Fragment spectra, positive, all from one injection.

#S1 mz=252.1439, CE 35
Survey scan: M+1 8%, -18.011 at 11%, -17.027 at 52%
m/z 62.982 I 1.00, m/z 79.934 I 0.20, m/z 101.060 I 0.25 "C5H9O2+", m/z 125.838 I 0.24, m/z 136.062 I 0.99, m/z 171.045 I 0.21, m/z 173.081 I 0.43 "C8H13O4+ (C2H9NO2 lost)", m/z 194.812 I 0.22, m/z 217.107 I 0.62 "C10H17O5+ (H2O + NH3 lost)", m/z 235.180 I 0.29
Interpretation: Composition C10H22NO6+; not identified further. Likely class: Fatty Acyls. A better scan would help confirm this. Retention 181 s.

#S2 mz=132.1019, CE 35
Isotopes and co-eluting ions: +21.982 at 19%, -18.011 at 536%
m/z 59.061 I 0.14, m/z 82.052 I 0.14, m/z 86.097 I 0.14 "C5H12N+ (CH2O2 lost)", m/z 114.092 I 1.00 "C6H12NO+ (H2O lost)", m/z 121.845 I 0.14, m/z 132.102 I 0.23 "precursor"
Interpretation: Ion C6H14NO2+, likely [M+H]+ of C6H13NO2; structure open. Retention 182 s.
Ranked candidates: 4-(2-Hydroxyethyl)morpholine, OCCN1CCOCC1 as [M+H]+ (36%); Caprolactone, O=C1CCCCCO1 as [M+NH4]+ (10%); 5-Hexanolide, CC1CCCC(=O)O1 as [M+NH4]+ (5%); something else (49%)

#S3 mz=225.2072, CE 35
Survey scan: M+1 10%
m/z 69.070 I 0.12 "C5H9+", m/z 70.066 I 0.19 "C4H8N+", m/z 96.081 I 1.00 "C6H10N+", m/z 111.092 I 0.14 "C6H11N2+", m/z 112.076 I 0.20, m/z 114.092 I 0.18, m/z 139.123 I 0.21 "C8H15N2+ (C4H10N2 lost)", m/z 208.181 I 0.66 "C12H22N3+ (NH3 lost)", m/z 219.224 I 0.17, m/z 225.207 I 0.73 "precursor"
Interpretation: Ion C12H25N4+, likely [M+H]+ of C12H24N4; structure open. Retention 182 s.
Ranked candidates for C12H24N4 [M+H]+: CC1CC2NC(C)NC3NC(C)CC(N1)C23 (13%); 5,12-dimethyl-1,4,8,11-tetrazacyclotetradeca-4,11-diene, CC1=NCCNCCC(C)=NCCNCC1 (10%); CC1CC2NC(C)CC3NC(C)CC(N1)N32 (4%); something else (73%)

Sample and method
Instrument: Q Exactive
Study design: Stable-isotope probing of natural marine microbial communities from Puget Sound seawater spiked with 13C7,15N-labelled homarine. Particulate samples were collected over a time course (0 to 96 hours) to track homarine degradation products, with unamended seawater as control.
Treatment: 13C7,15N-labelled homarine
Time: 0 hours
Method: HILIC positive mode DDA
Dose: 90 nM
Latitude and longitude as deposited: 48.15 N, 123.01 W
Setting: Puget Sound seawater, 8 m depth, summer
Material: marine particulate matter on filter
Project: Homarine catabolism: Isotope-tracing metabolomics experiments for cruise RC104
